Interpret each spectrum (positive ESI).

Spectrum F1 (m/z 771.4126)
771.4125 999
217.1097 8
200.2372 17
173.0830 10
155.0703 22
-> Tentative composition C34H68KO16+. This ion alone may not settle the call. Elutes at 4.1 min.

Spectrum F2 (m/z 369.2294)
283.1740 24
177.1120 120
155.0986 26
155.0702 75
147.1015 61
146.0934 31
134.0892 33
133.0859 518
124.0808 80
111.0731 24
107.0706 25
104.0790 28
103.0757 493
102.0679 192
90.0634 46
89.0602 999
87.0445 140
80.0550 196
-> Fragments with one fitting formula: 103.0757 C5H11O2+, 89.0602 C4H9O2+, 87.0445 C4H7O2+. Elutes at 4.1 min.

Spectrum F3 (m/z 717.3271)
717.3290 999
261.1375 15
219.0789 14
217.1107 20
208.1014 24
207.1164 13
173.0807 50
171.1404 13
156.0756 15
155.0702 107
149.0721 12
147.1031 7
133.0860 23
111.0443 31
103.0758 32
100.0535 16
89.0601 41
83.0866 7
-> Tentative composition C32H54NaO16+. This ion alone may not settle the call. Elutes at 5.1 min.
Peaks: 83.0866 C6H11+; 89.0601 C4H9O2+; 103.0758 C5H11O2+; 111.0443 C6H7O2+; 207.1164 C16H15+; 717.3290 precursor

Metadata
Species: Homo sapiens
Acquired on: Q Exactive
Preparation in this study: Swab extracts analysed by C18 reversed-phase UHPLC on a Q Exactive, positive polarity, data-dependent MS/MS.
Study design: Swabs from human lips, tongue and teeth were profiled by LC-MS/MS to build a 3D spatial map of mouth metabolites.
Method: C18 RP-UHPLC, Q Exactive, positive mode
Material: mouth swab
Title: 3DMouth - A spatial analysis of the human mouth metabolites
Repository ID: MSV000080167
